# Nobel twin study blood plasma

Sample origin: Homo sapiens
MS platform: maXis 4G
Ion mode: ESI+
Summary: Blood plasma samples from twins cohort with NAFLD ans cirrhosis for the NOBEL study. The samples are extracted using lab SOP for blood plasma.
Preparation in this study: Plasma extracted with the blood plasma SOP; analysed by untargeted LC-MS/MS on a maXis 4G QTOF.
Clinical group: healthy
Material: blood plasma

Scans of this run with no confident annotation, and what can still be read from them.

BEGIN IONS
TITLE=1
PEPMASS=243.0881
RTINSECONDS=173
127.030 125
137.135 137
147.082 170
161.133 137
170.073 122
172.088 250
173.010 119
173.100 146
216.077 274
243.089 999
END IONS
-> Neutral losses: HCN to 216.077. No confident formula. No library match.

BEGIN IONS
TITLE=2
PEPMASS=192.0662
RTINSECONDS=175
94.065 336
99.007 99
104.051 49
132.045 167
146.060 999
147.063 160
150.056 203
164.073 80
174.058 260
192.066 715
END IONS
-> Likely formula C10H9NO3 ([M+H]+, ion C10H10NO3+). This scan alone may not settle the call. (p = 0.84).
Assigned peaks: 192.066 = precursor; 146.060 = C9H8NO+ loss of CH2O2; 132.045 = C8H6NO+ loss of C2H4O2; 99.007 = C4H3O3+ loss of C6H7N; 94.065 = C6H8N+ loss of C4H2O3
Chance of each structure for C10H9NO3 [M+H]+: 7% (2-oxo-2,3-dihydro-1H-indol-3-yl)acetic acid, O=C(O)CC1C(O)=Nc2ccccc21; 5% 5-hydroxyindole-3-acetic acid, O=C(O)Cc1c[nH]c2ccc(O)cc12; 88% other

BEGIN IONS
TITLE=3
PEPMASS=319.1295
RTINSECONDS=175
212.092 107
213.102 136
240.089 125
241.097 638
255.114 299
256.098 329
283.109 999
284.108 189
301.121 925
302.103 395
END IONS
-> Likely formula C16H18N2O5 ([M+H]+, ion C16H19N2O5+). This scan alone may not settle the call. (p = 0.92).
Assigned peaks: 302.103 = C16H16NO5+ loss of NH3; 283.109 = C16H15N2O3+ loss of 2 H2O; 255.114 = C15H15N2O2+ loss of CH2O2 + H2O; 241.097 = C14H13N2O2+ loss of C2H6O3; 240.089 = C14H12N2O2+•; 213.102 = C13H13N2O+; 212.092 = C10H14NO4+
Chance of each structure for C16H18N2O5 [M+H]+: 17% C=CC1=C(C)C(=O)NC1(O)C=C1NC(=O)C(CCC(=O)O)=C1C; 7% C=CC1=C(C)C(=O)NC1=CC1(O)NC(=O)C(CCC(=O)O)=C1C; 5% C=CC1=C(C)C(O)(C=C2NC(=O)C(CCC(=O)O)=C2C)NC1=O; 71% other

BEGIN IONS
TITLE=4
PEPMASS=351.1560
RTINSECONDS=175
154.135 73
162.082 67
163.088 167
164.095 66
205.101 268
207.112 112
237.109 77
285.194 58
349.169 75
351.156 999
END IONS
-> Best ion formula, uncertain: C17H23N2O6+. This scan alone may not settle the call.

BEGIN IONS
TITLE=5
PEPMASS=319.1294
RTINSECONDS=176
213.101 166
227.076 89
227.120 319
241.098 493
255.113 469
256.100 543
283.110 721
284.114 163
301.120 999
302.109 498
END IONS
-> Composition C16H19N2O5+; not identified further. This scan alone may not settle the call.

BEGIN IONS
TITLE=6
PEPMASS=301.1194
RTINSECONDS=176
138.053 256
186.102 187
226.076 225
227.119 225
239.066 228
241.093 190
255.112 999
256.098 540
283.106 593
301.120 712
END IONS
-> Best ion formula, uncertain: C16H17N2O4+.

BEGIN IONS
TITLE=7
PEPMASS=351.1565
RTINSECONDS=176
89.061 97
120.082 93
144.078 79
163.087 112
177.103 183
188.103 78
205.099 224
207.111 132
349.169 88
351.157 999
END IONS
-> Best ion formula, uncertain: C17H23N2O6+. This scan alone may not settle the call.

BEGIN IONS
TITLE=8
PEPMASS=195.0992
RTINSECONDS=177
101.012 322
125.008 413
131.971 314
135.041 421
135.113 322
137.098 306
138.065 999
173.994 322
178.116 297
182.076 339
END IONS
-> Small ions: 135.113 C5H15N2O2+. No confident formula. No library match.

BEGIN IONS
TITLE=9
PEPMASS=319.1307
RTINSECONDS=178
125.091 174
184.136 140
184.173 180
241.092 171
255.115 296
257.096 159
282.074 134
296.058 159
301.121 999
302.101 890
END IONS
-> Best ion formula, uncertain: C16H19N2O5+. This scan alone may not settle the call.

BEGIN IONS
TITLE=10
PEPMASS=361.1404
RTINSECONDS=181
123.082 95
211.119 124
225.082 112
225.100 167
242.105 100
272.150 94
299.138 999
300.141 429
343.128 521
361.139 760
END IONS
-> Likely formula C18H20N2O6 ([M+H]+, ion C18H21N2O6+). This scan alone may not settle the call. (p = 0.74).
Assigned peaks: 361.139 = precursor; 343.128 = C18H19N2O5+ loss of H2O; 299.138 = C17H19N2O3+ loss of CH2O3; 225.100 = C11H15NO4+•

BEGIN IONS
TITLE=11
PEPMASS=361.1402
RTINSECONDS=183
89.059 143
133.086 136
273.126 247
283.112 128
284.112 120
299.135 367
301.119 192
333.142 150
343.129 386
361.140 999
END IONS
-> Best ion formula, uncertain: C18H21N2O6+.

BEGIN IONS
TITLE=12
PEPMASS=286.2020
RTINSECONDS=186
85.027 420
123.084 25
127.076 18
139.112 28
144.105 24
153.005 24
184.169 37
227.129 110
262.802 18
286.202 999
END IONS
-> Composition C15H28NO4+; not identified further.

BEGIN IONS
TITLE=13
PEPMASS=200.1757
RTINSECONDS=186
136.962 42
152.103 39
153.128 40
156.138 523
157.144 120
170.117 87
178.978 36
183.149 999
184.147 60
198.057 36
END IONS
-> Likely formula C10H21N3O ([M+H]+, ion C10H22N3O+). This scan alone may not settle the call. (p = 0.75).
Assigned peaks: 183.149 = C10H19N2O+ loss of NH3; 156.138 = C9H18NO+ loss of CH4N2

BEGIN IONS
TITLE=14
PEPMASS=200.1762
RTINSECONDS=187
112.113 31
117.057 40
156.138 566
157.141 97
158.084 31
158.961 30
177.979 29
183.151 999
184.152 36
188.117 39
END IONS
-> Composition C10H22N3O+; not identified further. This scan alone may not settle the call.

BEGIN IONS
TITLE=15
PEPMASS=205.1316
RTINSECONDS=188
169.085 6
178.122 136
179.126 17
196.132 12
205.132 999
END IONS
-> Composition C10H18N2NaO+; not identified further. This scan alone may not settle the call.

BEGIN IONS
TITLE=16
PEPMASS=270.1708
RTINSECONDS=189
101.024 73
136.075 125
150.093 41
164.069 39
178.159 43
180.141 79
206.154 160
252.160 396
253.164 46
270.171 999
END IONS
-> Neutral losses: H2O to 252.160, CH2O2 + H2O to 206.154. Small ions: 101.024 C4H5O3+. No confident formula. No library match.

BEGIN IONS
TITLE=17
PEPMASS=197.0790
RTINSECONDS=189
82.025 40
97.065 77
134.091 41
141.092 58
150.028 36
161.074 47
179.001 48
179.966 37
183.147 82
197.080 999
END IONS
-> No confident formula. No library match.

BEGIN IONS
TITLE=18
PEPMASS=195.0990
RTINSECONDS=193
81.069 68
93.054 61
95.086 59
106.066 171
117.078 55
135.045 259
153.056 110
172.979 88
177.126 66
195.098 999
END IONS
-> Best ion formula, uncertain: C9H16NaO3+. This scan alone may not settle the call.

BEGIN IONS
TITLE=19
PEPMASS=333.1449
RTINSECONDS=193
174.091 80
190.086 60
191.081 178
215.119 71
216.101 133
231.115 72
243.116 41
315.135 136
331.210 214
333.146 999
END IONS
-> Likely formula C17H20N2O5 ([M+H]+, ion C17H21N2O5+). (p = 0.76).
Assigned peaks: 333.146 = precursor; 315.135 = C17H19N2O4+ loss of H2O; 215.119 = C13H15N2O+; 191.081 = C10H11N2O2+; 190.086 = C11H12NO2+; 174.091 = C11H12NO+

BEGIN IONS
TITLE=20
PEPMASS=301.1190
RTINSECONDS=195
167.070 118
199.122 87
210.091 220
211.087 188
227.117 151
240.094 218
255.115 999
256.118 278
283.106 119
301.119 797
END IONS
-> Best ion formula, uncertain: C16H17N2O4+. This scan alone may not settle the call.

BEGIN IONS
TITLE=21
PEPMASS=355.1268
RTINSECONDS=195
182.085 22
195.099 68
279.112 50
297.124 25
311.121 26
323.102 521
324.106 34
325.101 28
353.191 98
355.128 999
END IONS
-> Best ion formula, uncertain: C17H20N2NaO5+. (p = 0.59).
Assigned peaks: 355.128 = precursor; 323.102 = C16H16N2NaO4+ loss of CH4O; 297.124 = C17H17N2O3+ loss of H3NaO2; 279.112 = C17H15N2O2+ loss of H5NaO3; 195.099 = C9H16NaO3+

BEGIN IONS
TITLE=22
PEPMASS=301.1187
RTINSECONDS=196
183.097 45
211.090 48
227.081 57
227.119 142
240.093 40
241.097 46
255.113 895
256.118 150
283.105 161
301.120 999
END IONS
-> Composition C16H17N2O4+; not identified further. This scan alone may not settle the call. (p = 0.96).
Assigned peaks: 301.120 = precursor; 255.113 = C15H15N2O2+ loss of CH2O2; 241.097 = C14H13N2O2+ loss of C2H4O2; 227.119 = C14H15N2O+ loss of C2H2O3; 227.081 = C13H11N2O2+ loss of C3H6O2

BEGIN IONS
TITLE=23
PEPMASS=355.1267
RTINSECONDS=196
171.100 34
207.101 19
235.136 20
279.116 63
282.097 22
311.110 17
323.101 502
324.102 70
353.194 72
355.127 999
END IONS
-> Likely formula C17H20N2O5 ([M+Na]+, ion C17H20N2NaO5+). This ion alone may not settle the call. (p = 0.73).
Assigned peaks: 355.127 = precursor; 323.101 = C16H16N2NaO4+ loss of CH4O

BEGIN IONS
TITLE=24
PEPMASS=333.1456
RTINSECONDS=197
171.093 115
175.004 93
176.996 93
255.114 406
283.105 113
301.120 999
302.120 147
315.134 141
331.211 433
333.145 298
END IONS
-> Likely formula C17H20N2O5 ([M+H]+, ion C17H21N2O5+). This scan alone may not settle the call. (p = 0.89).
Assigned peaks: 315.134 = C17H19N2O4+ loss of H2O; 301.120 = C16H17N2O4+ loss of CH4O; 171.093 = C11H11N2+

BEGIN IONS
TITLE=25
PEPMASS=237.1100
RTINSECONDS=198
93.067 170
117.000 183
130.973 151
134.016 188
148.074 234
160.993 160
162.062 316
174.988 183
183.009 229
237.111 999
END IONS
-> Best ion formula, uncertain: C11H18NaO4+. This scan alone may not settle the call. Much of the strong signal is not assigned to this ion.

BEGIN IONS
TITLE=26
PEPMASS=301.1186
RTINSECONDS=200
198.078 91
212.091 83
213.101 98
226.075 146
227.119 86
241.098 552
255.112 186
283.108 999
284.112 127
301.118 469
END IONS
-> Likely formula C16H16N2O4 ([M+H]+, ion C16H17N2O4+). (p = 0.87).
Assigned peaks: 301.118 = precursor; 283.108 = C16H15N2O3+ loss of H2O; 255.112 = C15H15N2O2+ loss of CH2O2; 241.098 = C14H13N2O2+ loss of C2H4O2; 227.119 = C14H15N2O+ loss of C2H2O3; 212.091 = C10H14NO4+ loss of C6H3N

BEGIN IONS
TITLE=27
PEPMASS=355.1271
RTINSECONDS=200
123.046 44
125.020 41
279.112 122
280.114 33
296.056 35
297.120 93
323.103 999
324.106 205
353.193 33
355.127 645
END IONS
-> Best ion formula, uncertain: C17H20N2NaO5+. This ion alone may not settle the call.

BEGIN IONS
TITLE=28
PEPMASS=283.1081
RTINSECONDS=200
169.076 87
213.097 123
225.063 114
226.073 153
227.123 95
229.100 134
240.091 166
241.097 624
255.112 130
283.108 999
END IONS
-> Likely formula C16H14N2O3 ([M+H]+, ion C16H15N2O3+). (p = 0.79).
Assigned peaks: 283.108 = precursor; 255.112 = C15H15N2O2+ loss of CO; 241.097 = C14H13N2O2+ loss of C2H2O; 226.073 = C13H10N2O2+•; 169.076 = C11H9N2+

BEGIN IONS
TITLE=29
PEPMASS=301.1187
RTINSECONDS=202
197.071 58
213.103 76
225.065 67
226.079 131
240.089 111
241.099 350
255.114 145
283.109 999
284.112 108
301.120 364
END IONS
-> Likely formula C16H16N2O4 ([M+H]+, ion C16H17N2O4+). (p = 0.87).
Assigned peaks: 301.120 = precursor; 283.109 = C16H15N2O3+ loss of H2O; 255.114 = C15H15N2O2+ loss of CH2O2; 240.089 = C14H12N2O2+•; 225.065 = C13H9N2O2+ loss of C3H8O2; 213.103 = C13H13N2O+ loss of C3H4O3; 197.071 = C12H9N2O+

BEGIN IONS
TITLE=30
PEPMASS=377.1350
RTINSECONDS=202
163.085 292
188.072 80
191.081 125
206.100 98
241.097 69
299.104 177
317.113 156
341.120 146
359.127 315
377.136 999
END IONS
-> Neutral losses: C2H4O2 to 317.113. No confident formula. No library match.
